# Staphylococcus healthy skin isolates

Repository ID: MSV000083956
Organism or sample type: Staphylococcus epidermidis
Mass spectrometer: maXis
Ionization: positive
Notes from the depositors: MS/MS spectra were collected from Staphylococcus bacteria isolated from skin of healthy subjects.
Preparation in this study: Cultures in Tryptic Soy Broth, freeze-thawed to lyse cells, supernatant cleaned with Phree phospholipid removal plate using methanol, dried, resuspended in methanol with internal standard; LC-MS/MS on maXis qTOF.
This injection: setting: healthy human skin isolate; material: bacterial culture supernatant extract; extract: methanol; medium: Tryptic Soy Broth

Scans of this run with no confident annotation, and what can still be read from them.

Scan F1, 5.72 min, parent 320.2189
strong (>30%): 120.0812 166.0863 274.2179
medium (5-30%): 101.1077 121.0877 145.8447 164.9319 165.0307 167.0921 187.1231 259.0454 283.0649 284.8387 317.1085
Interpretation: C19H30NO3+; most likely C19H29NO3 as [M+H]+. No structure assigned. This scan alone may not settle the call. (p = 0.84).
Fragment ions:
- m/z 120.0812 C8H10N+
- m/z 166.0863 C9H12NO2+
- m/z 274.2179 C18H28NO+ loss of CH2O2
Possible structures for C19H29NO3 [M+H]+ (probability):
- Phe-C10:0, CCCCCCCCCC(=O)NC(Cc1ccccc1)C(=O)O 14%
- 2-(3,7-dimethyloctanoylamino)-3-phenylpropanoic acid, CC(C)CCCC(C)CC(=O)NC(Cc1ccccc1)C(=O)O 7%
- something else 79%

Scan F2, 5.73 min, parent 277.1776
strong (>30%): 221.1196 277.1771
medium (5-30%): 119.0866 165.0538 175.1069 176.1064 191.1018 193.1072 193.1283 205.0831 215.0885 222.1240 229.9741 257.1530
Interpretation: Tentative composition C17H25O3+. This scan alone may not settle the call. Much of the strong signal is not assigned to this ion.

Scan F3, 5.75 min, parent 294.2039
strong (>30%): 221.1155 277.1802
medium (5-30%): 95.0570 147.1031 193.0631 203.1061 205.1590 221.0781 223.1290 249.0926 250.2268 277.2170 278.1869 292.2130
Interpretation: Tentative composition C17H28NO3+. (p = 0.79).
Fragment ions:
- m/z 147.1031 C7H15O3+
- m/z 205.1590 C14H21O+ loss of C3H7NO2
- m/z 221.1155 C13H17O3+ loss of C4H11N
- m/z 277.1802 C17H25O3+ loss of NH3

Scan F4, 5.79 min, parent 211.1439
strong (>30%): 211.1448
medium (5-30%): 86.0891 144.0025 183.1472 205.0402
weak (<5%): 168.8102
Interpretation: Tentative composition C11H19N2O2+.

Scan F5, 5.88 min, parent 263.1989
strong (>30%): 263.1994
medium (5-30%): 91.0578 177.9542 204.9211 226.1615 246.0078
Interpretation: Tentative composition C15H28NaO2+. Another ion of the same compound would help confirm this.

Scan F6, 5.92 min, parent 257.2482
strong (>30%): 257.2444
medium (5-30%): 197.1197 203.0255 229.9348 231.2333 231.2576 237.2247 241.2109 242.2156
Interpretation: Tentative composition C16H33O2+. This scan alone may not settle the call.

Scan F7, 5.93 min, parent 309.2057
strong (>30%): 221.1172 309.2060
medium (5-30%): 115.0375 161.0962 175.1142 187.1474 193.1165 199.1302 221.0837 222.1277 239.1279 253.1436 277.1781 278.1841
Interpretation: Tentative composition C18H29O4+. (p = 0.59).
Fragment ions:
- m/z 115.0375 C5H7O3+
- m/z 161.0962 C11H13O+
- m/z 187.1474 C14H19+
- m/z 199.1302 C11H19O3+
- m/z 221.1172 C13H17O3+ loss of C5H12O
- m/z 239.1279 C13H19O4+ loss of C5H10
- m/z 253.1436 C14H21O4+ loss of C4H8
- m/z 277.1781 C17H25O3+ loss of CH4O
- m/z 309.2060 C18H29O4+ precursor

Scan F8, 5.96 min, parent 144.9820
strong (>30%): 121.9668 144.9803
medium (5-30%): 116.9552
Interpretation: Tentative composition C5H2N2NaS+. This scan alone may not settle the call. Much of the strong signal is not assigned to this ion.

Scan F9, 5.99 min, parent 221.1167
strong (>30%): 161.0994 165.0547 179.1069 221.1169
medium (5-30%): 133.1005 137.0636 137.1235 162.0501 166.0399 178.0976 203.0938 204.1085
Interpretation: C13H17O3+; most likely C13H16O3 as [M+H]+. No structure assigned. This scan alone may not settle the call. (p = 0.76).
Fragment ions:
- m/z 133.1005 C10H13+ loss of C3H4O3
- m/z 165.0547 C9H9O3+ loss of C4H8
- m/z 179.1069 C11H15O2+ loss of C2H2O
- m/z 221.1169 C13H17O3+ precursor
Possible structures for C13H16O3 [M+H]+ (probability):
- CC(=O)C=CC12OC1(C)C=CC(=O)C2(C)C 26%
- 7-tert-butyl-1-oxaspiro[4.5]deca-6,9-diene-2,8-dione, CC(C)(C)C1=CC2(C=CC1=O)CCC(=O)O2 5%
- something else 69%

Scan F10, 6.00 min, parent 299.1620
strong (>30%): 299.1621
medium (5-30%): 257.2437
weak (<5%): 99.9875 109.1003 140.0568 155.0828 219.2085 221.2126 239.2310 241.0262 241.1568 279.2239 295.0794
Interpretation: The ion is C17H24NaO3+. Another ion of the same compound would help confirm this.

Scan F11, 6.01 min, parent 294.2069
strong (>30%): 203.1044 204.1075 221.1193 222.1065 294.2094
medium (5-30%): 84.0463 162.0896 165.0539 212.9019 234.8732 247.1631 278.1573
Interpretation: C17H28NO3+; most likely C17H27NO3 as [M+H]+. No structure assigned.

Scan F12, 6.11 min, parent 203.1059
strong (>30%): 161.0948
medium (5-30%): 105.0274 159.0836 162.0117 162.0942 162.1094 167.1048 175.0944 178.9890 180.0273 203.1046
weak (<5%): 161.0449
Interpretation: [M+H]+ of C13H14O2; best candidate, uncertain: CC(=O)c1ccc2c(c1)C=CC(C)(C)O2. (p = 0.52).
Fragment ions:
- m/z 161.0948 C11H13O+ loss of C2H2O
- m/z 203.1046 C13H15O2+ precursor
Possible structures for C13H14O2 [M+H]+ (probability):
- CC(=O)c1ccc2c(c1)C=CC(C)(C)O2 52%
- octadecanoyl-[ACP], C=C(C)C1Cc2cc(C(C)=O)ccc2O1 6%
- something else 42%

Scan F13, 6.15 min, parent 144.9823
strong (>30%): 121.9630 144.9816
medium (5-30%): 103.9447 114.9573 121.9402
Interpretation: Tentative composition C5H2N2NaS+. This scan alone may not settle the call.

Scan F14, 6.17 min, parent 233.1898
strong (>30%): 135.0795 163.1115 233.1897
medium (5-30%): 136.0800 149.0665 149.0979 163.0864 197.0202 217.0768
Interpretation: The ion is C16H25O+. This scan alone may not settle the call. (p = 0.98).
Fragment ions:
- m/z 135.0795 C9H11O+ loss of C7H14
- m/z 163.1115 C11H15O+ loss of C5H10
- m/z 233.1897 C16H25O+ precursor

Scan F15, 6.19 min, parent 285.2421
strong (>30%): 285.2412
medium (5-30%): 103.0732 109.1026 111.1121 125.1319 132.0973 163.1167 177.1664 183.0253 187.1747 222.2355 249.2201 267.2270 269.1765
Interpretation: Tentative composition C17H33O3+.

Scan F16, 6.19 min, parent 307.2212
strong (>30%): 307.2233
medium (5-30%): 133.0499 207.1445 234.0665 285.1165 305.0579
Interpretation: Tentative composition C17H32NaO3+. Another ion of the same compound would help confirm this.

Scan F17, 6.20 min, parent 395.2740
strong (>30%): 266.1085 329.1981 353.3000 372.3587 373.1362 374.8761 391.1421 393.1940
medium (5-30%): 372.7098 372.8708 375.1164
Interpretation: Tentative composition C21H40NaO5+. Another ion of the same compound would help confirm this. Much of the strong signal is not assigned to this ion.

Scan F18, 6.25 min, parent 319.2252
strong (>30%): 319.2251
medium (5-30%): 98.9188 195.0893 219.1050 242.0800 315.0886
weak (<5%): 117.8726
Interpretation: Tentative composition C18H32NaO3+. Another ion of the same compound would help confirm this.

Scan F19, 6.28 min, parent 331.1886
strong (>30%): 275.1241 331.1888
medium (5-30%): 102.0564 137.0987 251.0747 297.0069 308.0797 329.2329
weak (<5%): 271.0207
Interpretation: Tentative composition C20H27O4+. This scan alone may not settle the call.

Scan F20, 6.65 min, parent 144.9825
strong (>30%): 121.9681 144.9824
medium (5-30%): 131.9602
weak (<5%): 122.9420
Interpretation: Tentative composition C5H2N2NaS+. This scan alone may not settle the call.

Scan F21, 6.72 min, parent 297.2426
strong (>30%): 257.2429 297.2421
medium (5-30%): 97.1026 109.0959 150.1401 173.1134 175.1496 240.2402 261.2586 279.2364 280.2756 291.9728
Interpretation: Tentative composition C18H33O3+. This spectrum alone may not be enough to confirm it.

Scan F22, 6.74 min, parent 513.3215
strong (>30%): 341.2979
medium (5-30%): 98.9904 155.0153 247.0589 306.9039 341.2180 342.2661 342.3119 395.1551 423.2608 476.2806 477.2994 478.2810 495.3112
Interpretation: Probably LPG 18:0, C24H49O9P, as [M+H]+. This scan alone may not settle the call. (p = 0.72).
Fragment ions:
- m/z 477.2994 C24H46O7P+ loss of 2 H2O
- m/z 495.3112 C24H48O8P+ loss of H2O

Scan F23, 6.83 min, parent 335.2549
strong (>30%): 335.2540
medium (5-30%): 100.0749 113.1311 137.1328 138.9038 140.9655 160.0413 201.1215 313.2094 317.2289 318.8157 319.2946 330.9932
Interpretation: Tentative composition C19H36NaO3+. Another ion of the same compound would help confirm this.

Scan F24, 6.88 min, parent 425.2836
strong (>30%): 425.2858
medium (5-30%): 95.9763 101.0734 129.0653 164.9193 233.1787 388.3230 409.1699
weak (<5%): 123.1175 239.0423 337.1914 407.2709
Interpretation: Tentative composition C22H42NaO6+. Another ion of the same compound would help confirm this.

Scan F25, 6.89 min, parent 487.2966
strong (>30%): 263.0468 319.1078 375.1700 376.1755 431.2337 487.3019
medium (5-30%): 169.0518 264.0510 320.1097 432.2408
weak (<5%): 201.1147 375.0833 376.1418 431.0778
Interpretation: [M+H]+ of C29H43O4P; best candidate, uncertain: CC(C)(C)c1cc2c(c(C(C)(C)C)c1)OP(=O)(O)Oc1c(cc(C(C)(C)C)cc1C(C)(C)C)C2. (p = 0.55).
Fragment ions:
- m/z 319.1078 C17H20O4P+
- m/z 375.1700 C21H28O4P+
- m/z 431.2337 C25H36O4P+ loss of C4H8
- m/z 487.3019 C29H44O4P+ precursor
Possible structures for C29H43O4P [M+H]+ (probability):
- CC(C)(C)c1cc2c(c(C(C)(C)C)c1)OP(=O)(O)Oc1c(cc(C(C)(C)C)cc1C(C)(C)C)C2 55%
- COP1(=O)Oc2c(cc(C(C)(C)C)cc2C(C)(C)C)-c2cc(C(C)(C)C)cc(C(C)(C)C)c2O1 3%
- CC(C)(C)c1cc(C(C)(C)C)c2cc1Cc1cc(c(C(C)(C)C)cc1C(C)(C)C)OP(=O)(O)O2 3%
- something else 39%

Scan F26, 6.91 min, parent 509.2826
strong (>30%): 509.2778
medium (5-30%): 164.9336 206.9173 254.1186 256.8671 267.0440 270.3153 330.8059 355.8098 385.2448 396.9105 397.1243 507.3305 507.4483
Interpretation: Tentative composition C29H43NaO4P+. Another ion of the same compound would help confirm this.

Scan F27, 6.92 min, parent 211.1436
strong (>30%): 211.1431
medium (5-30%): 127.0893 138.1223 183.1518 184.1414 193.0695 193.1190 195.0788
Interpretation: Tentative composition C11H19N2O2+.

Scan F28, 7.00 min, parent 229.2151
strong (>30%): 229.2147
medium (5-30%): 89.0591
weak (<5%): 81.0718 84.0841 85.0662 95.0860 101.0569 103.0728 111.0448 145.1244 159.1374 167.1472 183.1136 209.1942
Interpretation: The ion is C14H29O2+.

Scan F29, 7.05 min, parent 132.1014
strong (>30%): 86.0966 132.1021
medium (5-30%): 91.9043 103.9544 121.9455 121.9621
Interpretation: C6H14NO2+; most likely C6H13NO2 as [M+H]+. No structure assigned.
